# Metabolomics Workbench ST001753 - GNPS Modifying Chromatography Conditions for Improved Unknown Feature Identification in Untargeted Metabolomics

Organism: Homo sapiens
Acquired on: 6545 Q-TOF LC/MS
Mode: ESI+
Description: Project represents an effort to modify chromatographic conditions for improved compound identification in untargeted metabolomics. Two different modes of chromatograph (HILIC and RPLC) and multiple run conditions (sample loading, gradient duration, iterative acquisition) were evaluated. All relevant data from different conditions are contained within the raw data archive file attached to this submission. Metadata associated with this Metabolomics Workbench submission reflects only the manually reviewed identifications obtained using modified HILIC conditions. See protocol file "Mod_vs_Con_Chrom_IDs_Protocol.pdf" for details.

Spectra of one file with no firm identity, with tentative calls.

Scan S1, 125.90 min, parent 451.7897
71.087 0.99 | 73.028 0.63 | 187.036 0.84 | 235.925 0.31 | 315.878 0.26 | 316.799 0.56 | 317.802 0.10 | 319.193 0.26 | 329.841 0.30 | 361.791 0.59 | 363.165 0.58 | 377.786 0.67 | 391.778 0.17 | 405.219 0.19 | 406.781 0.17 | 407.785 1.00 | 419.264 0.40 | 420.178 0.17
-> By mass alone: 73.028 C3H5O2+, 71.087 C5H11+.

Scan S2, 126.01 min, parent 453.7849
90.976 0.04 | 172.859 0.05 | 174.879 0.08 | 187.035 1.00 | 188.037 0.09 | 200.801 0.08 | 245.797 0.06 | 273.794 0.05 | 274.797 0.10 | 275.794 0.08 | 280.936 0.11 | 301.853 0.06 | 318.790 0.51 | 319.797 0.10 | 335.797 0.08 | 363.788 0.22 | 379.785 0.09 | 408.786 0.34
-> Reads as inorganic or metal-containing ion. Confidence 0.80.

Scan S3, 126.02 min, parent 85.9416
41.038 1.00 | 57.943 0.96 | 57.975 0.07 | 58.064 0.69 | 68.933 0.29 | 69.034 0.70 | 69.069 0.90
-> Not annotated.

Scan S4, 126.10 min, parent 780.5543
86.060 0.25 = C4H8NO+ | 118.122 0.41 = C6H16NO+ | 124.998 0.37 = C2H6O4P+ | 146.979 0.15 | 167.067 0.25 | 184.074 0.47 | 226.945 0.34 | 303.221 0.09 | 304.221 0.15 | 372.891 0.08 | 392.295 0.10 = C27H38NO+ | 430.907 0.17 | 508.871 0.08 | 597.475 0.15 | 598.491 0.09 = C35H69NO4P+ | 689.642 0.10 | 721.481 0.47 = C41H70O8P+ loss of C3H9N | 780.550 1.00 = C44H79NO8P+ precursor
-> Likely the lipid PC 36:5 (C44H78NO8P, [M+H]+). Confidence 0.90.

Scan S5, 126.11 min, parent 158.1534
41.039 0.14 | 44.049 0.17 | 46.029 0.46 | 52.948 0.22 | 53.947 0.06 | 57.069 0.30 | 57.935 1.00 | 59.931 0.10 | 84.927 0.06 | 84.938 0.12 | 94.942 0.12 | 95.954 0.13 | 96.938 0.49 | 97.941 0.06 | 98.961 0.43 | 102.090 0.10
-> Tentative composition C9H20NO+. The call may need more than this one scan. Much of the strong signal is not assigned to this ion.

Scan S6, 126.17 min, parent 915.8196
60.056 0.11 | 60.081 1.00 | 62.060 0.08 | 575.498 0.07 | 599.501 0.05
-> By mass alone: 62.060 C2H8NO+, 60.081 C3H10N+.

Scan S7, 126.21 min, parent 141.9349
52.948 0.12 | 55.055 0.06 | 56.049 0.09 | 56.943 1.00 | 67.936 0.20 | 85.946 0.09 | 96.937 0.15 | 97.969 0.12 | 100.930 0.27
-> Reads as inorganic or metal-containing ion. Confidence 0.80.

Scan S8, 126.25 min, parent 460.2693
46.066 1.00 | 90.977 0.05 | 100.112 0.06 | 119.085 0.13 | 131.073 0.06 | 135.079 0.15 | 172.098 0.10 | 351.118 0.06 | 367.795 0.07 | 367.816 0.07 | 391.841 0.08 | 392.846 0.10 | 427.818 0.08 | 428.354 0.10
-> Formula candidates: C26H38NO6+ (score 0.25, explains 44%). By mass alone: 119.085 C9H11+, 100.112 C6H14N+, 46.066 C2H8N+.

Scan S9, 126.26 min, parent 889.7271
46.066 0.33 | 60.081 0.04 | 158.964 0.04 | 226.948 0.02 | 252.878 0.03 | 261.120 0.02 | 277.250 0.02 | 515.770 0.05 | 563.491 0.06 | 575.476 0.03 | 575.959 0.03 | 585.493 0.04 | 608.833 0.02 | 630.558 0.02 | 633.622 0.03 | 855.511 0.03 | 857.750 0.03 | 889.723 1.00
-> By mass alone: 60.081 C3H10N+, 46.066 C2H8N+.

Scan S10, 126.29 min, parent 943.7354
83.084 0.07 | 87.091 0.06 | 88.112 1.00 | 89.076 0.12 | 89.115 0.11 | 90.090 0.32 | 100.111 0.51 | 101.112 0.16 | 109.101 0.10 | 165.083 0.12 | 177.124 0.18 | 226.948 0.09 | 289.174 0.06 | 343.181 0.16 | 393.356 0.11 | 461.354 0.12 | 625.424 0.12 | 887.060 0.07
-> By mass alone: 109.101 C8H13+, 100.111 C6H14N+, 88.112 C5H14N+, 87.091 C4H11N2+.

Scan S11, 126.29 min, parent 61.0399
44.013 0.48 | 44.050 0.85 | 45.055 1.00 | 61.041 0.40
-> Tentative composition CH5N2O+.

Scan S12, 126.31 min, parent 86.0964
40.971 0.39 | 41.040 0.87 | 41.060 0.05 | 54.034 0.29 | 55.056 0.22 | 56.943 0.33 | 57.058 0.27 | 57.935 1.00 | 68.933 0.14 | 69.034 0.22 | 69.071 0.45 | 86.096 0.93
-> Ion formula C5H12N+; adduct and structure open. A better scan would help confirm this. Much of the strong signal is not assigned to this ion.

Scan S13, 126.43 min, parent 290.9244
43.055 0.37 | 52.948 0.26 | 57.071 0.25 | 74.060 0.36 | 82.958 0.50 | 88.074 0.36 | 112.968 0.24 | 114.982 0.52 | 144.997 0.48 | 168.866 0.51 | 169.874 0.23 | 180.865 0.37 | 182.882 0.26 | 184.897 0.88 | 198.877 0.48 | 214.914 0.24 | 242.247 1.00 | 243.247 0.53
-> By mass alone: 74.060 C3H8NO+, 57.071 C4H9+, 43.055 C3H7+.

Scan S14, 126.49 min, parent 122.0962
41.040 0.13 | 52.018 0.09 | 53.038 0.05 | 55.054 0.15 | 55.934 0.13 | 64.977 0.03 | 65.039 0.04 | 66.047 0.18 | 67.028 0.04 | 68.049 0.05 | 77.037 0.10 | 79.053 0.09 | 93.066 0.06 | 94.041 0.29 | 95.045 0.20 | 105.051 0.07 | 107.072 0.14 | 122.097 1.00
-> Likely formula C8H11N ([M+H]+, ion C8H12N+).

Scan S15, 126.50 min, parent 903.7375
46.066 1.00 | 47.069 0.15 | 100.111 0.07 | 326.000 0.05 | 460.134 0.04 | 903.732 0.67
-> By mass alone: 100.111 C6H14N+, 46.066 C2H8N+.

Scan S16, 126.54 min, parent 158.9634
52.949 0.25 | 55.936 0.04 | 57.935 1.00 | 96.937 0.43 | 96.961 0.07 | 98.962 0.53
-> Reads as inorganic or metal-containing ion. Confidence 0.80.

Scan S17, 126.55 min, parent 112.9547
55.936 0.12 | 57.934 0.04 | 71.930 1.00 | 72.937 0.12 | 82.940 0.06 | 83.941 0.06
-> Reads as inorganic or metal-containing ion. Confidence 0.80.

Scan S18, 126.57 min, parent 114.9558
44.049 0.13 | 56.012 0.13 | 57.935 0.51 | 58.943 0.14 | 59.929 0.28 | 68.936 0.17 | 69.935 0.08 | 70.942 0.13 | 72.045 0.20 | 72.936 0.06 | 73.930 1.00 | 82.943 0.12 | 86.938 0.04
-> Reads as inorganic or metal-containing ion. Confidence 0.80.

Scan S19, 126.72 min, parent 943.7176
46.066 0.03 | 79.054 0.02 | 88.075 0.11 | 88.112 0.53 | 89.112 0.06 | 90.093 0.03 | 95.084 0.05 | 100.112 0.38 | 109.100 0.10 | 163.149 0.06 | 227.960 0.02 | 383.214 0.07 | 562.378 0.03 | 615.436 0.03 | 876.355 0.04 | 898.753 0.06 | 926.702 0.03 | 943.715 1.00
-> By mass alone: 163.149 C12H19+, 100.112 C6H14N+, 88.112 C5H14N+, 88.075 C4H10NO+, 46.066 C2H8N+.

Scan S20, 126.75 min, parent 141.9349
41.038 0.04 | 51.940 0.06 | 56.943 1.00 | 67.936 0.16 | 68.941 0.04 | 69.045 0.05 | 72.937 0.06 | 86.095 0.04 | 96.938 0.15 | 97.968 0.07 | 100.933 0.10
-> Reads as inorganic or metal-containing ion. Confidence 0.80.

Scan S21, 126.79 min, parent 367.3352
55.054 0.60 = C4H7+ | 56.058 0.37 | 57.069 0.31 = C4H9+ | 69.069 0.52 = C5H9+ | 73.040 0.33 | 105.071 0.85 = C8H9+ | 125.131 0.36 | 159.110 0.43 | 161.133 0.50 = C12H17+ | 187.143 0.39 | 193.194 0.33 = C14H25+ | 201.161 0.60 | 211.164 0.41 | 215.179 0.72 = C16H23+ | 243.209 0.45 = C18H27+ | 275.272 0.32 = C20H35+ loss of C7H8 | 285.252 0.32 | 367.337 1.00 = C27H43+ precursor
-> Tentative composition C27H43+. Confidence 0.54.

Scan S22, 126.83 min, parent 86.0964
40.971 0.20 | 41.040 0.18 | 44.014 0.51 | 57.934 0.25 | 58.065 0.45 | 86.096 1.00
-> Tentative composition C5H12N+. A better scan would help confirm this.

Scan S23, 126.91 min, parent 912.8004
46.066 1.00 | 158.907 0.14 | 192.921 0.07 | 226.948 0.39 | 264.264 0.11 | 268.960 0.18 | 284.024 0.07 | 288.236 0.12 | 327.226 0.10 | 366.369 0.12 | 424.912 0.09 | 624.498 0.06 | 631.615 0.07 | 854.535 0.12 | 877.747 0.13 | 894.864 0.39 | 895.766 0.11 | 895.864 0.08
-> Ion formula C58H106NO6+; adduct and structure open.

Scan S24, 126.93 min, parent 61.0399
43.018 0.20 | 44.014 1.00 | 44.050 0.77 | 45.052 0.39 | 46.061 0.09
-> Tentative composition CH5N2O+.

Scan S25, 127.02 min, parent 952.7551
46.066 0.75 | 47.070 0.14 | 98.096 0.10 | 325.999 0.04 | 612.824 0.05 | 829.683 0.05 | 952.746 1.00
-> By mass alone: 98.096 C6H12N+, 46.066 C2H8N+.
